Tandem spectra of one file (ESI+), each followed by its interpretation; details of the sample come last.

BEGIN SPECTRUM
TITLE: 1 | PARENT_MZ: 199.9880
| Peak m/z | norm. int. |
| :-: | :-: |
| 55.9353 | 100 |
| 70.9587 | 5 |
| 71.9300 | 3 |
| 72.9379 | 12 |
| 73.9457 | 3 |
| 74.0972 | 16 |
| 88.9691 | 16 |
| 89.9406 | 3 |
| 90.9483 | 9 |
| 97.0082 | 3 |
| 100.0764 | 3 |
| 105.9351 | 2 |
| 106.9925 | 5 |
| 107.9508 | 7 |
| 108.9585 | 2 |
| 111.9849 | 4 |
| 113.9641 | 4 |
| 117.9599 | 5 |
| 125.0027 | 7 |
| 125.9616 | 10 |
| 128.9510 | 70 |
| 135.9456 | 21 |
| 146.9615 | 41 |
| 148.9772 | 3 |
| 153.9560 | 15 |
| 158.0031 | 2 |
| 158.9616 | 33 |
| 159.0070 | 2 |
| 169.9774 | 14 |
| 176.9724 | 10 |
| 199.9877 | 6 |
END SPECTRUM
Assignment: Likely inorganic or metal-containing ion. Retention time: 10.0 min.

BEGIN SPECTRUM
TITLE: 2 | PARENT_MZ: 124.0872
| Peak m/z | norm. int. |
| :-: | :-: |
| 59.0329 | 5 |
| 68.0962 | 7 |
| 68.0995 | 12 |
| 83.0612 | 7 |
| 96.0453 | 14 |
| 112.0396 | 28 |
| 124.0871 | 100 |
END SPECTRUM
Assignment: Ion formula probably C6H10N3+. This scan alone may not settle the call. Retention time: 10.0 min.

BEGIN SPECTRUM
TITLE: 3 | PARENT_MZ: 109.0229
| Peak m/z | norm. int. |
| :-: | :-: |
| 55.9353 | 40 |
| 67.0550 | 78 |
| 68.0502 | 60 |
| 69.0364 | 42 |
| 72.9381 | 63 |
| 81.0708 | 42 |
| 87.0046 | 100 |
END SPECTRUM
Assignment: Likely inorganic or metal-containing ion. This scan alone may not settle the call. Retention time: 9.9 min.

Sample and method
Organism or sample type: Mus musculus domesticus
Mass spectrometer: Q Exactive
Study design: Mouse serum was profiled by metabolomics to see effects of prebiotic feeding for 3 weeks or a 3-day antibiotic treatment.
This injection: material: serum
Dataset: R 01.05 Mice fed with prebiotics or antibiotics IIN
